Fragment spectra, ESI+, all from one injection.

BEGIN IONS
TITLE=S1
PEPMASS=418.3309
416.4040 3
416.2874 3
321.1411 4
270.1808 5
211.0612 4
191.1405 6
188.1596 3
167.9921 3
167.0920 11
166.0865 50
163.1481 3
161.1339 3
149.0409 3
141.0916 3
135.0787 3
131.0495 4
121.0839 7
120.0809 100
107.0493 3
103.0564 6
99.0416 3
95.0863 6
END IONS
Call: Fragments with one fitting formula: 120.0809 C8H10N+, 95.0863 C7H11+. No formula scored well. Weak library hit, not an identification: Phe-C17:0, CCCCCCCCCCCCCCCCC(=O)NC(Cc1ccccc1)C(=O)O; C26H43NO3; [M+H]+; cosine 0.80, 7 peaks. RT 471 s.

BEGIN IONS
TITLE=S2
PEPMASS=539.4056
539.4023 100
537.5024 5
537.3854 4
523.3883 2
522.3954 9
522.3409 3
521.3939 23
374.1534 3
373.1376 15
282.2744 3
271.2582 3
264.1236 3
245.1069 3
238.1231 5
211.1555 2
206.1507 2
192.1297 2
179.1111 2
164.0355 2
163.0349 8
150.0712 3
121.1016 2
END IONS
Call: Mass differences fit H2O to 521.3939. Fragments with one fitting formula: 121.1016 C9H13+. No formula scored well. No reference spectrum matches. RT 475 s.

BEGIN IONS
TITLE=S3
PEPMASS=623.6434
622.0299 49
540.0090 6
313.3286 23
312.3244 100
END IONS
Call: Tentative composition C40H83N2O2+. RT 511 s.
Peak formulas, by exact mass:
312.3244: C20H42NO+

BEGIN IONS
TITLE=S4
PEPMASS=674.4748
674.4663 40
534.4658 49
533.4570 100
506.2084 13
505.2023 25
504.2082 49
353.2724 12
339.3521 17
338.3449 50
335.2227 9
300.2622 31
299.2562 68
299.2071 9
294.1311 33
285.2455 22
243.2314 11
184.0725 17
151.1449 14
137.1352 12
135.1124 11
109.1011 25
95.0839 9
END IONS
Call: Tentative composition C36H69NO8P+. RT 523 s.
Peak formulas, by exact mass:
534.4658: C30H65NO4P+ loss of C6H4O4
533.4570: C34H61O4+ loss of C2H8NO4P
353.2724: C24H35NO+•
335.2227: C20H31O4+
299.2562: C18H35O3+
285.2455: C20H31N+•
243.2314: C15H31O2+
184.0725: C5H15NO4P+
109.1011: C8H13+

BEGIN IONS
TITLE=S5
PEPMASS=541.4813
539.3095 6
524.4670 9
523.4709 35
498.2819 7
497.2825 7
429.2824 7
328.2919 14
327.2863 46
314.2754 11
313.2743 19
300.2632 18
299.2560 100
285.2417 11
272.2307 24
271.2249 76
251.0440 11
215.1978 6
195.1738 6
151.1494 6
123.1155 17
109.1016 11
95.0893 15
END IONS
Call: Ion C33H65O5+, likely [M+H]+ of C33H64O5; structure open. RT 535 s.
Peak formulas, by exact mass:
523.4709: C33H63O4+ loss of H2O
313.2743: C19H37O3+
299.2560: C18H35O3+
285.2417: C17H33O3+
271.2249: C16H31O3+
195.1738: C13H23O+
151.1494: C11H19+
109.1016: C8H13+

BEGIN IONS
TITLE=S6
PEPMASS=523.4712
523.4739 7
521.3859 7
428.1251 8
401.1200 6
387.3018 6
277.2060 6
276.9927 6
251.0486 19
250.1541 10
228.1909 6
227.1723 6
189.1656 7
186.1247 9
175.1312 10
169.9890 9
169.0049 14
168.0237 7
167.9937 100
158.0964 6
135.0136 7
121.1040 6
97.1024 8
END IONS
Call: Tentative composition C33H63O4+. Another ion of the same compound would help confirm this. Some main peaks are unassigned, so the spectrum may be mixed. RT 536 s.

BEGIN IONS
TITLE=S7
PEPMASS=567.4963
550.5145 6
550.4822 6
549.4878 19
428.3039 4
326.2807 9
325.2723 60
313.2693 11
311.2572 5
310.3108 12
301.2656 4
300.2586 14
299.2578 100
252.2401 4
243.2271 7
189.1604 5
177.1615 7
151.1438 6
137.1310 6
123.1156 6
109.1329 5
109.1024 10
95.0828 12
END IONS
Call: Tentative composition C35H67O5+. RT 537 s.
Peak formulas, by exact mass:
549.4878: C35H65O4+ loss of H2O
325.2723: C20H37O3+
311.2572: C19H35O3+
299.2578: C18H35O3+
109.1024: C8H13+

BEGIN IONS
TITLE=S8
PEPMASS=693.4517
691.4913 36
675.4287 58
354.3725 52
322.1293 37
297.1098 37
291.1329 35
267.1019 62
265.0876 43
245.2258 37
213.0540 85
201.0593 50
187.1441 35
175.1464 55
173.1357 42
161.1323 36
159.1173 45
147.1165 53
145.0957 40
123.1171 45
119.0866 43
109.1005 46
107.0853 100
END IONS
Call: Fragments with one fitting formula: 161.1323 C12H17+, 159.1173 C12H15+, 147.1165 C11H15+, 123.1171 C9H15+, 119.0866 C9H11+, 107.0853 C8H11+. No formula scored well. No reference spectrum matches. RT 541 s.

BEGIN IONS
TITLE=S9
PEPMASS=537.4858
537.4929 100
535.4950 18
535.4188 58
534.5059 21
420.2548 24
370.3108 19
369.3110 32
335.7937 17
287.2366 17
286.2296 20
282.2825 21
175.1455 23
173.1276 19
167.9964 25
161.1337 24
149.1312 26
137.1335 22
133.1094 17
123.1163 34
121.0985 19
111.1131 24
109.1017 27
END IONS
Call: Tentative composition C34H65O4+. Another ion of the same compound would help confirm this. Some main peaks are unassigned, so the spectrum may be mixed. RT 551 s.

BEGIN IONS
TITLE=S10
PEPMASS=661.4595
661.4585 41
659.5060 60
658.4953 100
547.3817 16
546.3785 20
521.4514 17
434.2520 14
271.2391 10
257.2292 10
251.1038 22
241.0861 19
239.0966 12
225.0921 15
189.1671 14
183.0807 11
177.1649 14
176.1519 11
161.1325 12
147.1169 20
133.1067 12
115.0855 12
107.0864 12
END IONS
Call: Fragments with one fitting formula: 161.1325 C12H17+, 147.1169 C11H15+, 115.0855 C5H11N2O+, 107.0864 C8H11+. No formula scored well. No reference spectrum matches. RT 571 s.

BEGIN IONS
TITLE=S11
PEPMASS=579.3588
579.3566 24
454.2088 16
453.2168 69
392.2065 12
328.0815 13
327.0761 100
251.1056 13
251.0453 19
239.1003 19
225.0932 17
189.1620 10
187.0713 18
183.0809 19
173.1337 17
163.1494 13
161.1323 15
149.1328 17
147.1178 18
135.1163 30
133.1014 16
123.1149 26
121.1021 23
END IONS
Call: Fragments with one fitting formula: 173.1337 C13H17+, 163.1494 C12H19+, 161.1323 C12H17+, 149.1328 C11H17+, 147.1178 C11H15+, 133.1014 C10H13+, 121.1021 C9H13+. No formula scored well. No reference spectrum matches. RT 575 s.

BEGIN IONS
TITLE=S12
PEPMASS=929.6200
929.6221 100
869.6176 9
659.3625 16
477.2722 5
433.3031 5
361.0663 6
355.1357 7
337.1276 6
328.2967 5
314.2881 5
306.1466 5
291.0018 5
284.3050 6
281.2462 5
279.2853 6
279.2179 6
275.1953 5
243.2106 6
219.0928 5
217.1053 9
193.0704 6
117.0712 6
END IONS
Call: Fragments with one fitting formula: 117.0712 C9H9+. No formula scored well. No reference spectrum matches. RT 578 s.

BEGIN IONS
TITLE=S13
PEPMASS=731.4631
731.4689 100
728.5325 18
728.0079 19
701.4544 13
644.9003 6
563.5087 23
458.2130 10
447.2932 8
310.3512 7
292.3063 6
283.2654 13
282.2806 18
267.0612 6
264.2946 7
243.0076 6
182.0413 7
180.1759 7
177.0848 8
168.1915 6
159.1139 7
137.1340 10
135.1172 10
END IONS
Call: Mass differences fit CH2O to 701.4544. Fragments with one fitting formula: 135.1172 C10H15+. No formula scored well. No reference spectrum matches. RT 579 s.

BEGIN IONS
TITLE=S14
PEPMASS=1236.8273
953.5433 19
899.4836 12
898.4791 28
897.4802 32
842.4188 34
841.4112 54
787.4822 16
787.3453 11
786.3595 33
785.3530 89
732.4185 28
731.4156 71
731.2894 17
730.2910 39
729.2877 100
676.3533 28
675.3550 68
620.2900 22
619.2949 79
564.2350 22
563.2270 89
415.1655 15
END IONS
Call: Tentative composition C63H111N11NaO12+. Likely class: Peptidomimetics. RT 586 s.
Peak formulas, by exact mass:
953.5433: C45H74N10NaO11+
898.4791: C40H65N11NaO11+
897.4802: C41H66N10NaO11+
842.4188: C36H57N11NaO11+
841.4112: C38H58N8NaO12+
787.3453: C33H50N9NaO12+•
786.3595: C35H53N7NaO12+
785.3530: C33H50N10NaO11+
731.2894: C29H42N9NaO12+•
Structure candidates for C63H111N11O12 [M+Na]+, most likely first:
Voclosporin, C=CC=CCC(C)C(O)C1C(=O)NC(CC)C(=O)N(C)CC(=O)N(C)C(CC(C)C)C(=O)NC(C(C)C)C(=O)N(C)C(CC(C)C)C(=O)NC(C)C(=O)NC(C)C(=O)N(C)C(CC(C)C)C(=O)N(C)C(CC(C)C)C(=O)N(C)C(C(C)C)C(=O)N1C 0.14
CC=C=CCC(C)C(O)C1C(=O)NC(CC)C(=O)N(C)CC(=O)N(C)C(CC(C)C)C(=O)NC(C(C)C)C(=O)N(C)C(CC(C)C)C(=O)NC(C)C(=O)NC(C)C(=O)N(C)C(CC(C)C)C(=O)N(C)C(CC(C)C)C(=O)N(C)C(C(C)C)C(=O)N1C 0.03
other 0.83

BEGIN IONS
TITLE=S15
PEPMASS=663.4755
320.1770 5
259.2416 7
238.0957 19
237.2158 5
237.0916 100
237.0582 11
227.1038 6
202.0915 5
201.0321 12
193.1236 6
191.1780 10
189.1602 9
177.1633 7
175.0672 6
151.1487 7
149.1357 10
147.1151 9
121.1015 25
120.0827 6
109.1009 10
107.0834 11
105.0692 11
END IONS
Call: Fragments with one fitting formula: 151.1487 C11H19+, 121.1015 C9H13+, 109.1009 C8H13+. No formula scored well. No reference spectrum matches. RT 592 s.

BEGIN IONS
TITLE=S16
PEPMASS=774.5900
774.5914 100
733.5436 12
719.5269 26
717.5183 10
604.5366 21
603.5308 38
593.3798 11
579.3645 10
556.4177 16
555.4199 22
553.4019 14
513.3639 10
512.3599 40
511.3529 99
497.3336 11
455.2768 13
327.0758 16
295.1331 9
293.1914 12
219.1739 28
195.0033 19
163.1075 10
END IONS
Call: Fragments with one fitting formula: 163.1075 C6H15N2O3+. No formula scored well. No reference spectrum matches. RT 596 s.

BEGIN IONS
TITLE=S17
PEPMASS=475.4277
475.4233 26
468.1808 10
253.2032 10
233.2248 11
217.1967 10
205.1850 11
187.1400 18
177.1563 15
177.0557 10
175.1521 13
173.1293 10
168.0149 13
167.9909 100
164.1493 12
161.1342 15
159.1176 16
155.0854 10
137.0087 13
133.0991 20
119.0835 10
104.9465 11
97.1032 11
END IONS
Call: Fragments with one fitting formula: 159.1176 C12H15+, 155.0854 C12H11+. No formula scored well. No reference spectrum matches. RT 596 s.

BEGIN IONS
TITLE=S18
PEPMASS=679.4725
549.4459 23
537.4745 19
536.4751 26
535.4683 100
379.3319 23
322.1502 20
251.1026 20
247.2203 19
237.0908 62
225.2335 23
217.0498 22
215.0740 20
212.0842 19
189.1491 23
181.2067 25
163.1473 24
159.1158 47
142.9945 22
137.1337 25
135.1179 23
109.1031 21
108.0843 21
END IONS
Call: Fragments with one fitting formula: 137.1337 C10H17+, 135.1179 C10H15+. No formula scored well. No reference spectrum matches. RT 607 s.

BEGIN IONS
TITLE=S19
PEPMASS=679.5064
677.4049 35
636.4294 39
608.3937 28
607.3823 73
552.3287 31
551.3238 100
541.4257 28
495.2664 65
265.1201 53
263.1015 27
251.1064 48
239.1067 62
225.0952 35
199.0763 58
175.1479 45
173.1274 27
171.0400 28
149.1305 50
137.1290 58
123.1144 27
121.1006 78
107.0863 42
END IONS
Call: Fragments with one fitting formula: 107.0863 C8H11+. No formula scored well. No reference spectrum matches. RT 619 s.

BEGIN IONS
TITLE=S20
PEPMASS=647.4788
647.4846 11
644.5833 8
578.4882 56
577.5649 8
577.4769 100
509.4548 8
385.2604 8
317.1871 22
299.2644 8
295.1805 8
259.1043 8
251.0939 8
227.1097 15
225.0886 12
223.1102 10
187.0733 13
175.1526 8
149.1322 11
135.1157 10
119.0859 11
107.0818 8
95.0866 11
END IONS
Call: Fragments with one fitting formula: 149.1322 C11H17+, 119.0859 C9H11+, 95.0866 C7H11+. No formula scored well. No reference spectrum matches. RT 636 s.

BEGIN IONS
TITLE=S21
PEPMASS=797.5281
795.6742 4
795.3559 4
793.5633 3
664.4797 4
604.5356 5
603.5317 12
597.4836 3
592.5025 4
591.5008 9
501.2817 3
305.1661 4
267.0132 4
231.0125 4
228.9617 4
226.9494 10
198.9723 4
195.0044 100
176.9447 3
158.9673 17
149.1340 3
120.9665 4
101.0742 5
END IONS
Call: Ion C42H79NaO10P+, likely [M+Na]+ of C42H79O10P; structure open. Likely class: Glycerophospholipids. RT 664 s.

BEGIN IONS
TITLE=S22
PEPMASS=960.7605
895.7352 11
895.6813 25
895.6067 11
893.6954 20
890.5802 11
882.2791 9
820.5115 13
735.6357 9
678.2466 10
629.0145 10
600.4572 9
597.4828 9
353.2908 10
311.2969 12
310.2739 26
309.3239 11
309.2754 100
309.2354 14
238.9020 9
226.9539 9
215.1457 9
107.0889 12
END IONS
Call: Tentative composition C54H107NO10P+. Some main peaks are unassigned, so the spectrum may be mixed. RT 676 s.

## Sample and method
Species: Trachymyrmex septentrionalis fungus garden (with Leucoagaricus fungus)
Mass spectrometer: maXis
Latitude and longitude as deposited: 33.01 N, 81.90 W
Extract: dichloromethane-methanol 2:1
Material: fungus garden
Method: UPLC C18 reversed phase, maXis Q-TOF, ESI positive
Health: healthy
Setting: Georgia (colony collection site)
Title: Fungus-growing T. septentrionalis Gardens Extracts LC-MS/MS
